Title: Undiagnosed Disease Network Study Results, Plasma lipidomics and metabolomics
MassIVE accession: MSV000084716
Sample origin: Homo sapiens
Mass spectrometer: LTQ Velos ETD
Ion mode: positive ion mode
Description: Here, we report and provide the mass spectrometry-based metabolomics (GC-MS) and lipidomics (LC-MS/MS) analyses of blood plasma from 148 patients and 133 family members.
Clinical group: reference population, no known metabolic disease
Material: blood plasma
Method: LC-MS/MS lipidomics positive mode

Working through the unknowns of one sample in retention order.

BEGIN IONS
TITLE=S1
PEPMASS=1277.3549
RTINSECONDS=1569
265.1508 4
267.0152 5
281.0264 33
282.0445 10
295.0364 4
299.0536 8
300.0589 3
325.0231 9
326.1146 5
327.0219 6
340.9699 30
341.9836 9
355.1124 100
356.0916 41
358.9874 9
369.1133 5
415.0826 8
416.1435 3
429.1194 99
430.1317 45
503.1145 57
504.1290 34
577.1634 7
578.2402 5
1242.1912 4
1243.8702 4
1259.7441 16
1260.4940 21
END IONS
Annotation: Likely siloxane background ion. A better scan would help confirm this. Confidence 0.93.

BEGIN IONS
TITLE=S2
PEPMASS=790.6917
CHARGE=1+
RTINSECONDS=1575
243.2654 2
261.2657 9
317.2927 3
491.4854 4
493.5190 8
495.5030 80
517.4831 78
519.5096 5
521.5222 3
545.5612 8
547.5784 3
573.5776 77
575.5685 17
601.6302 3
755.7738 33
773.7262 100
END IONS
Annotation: Ion formula C49H92NO6+; adduct and structure open. A better scan would help confirm this.

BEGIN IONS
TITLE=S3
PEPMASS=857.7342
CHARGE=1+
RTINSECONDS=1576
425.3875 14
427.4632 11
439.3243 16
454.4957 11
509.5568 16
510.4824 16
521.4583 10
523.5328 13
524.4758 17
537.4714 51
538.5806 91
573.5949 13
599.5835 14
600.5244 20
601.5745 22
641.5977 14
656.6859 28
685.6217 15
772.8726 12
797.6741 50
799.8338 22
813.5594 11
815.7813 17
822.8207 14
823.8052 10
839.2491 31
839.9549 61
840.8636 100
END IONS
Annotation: Ion formula probably C53H97N2O6+. Another ion of the same compound would help confirm this.
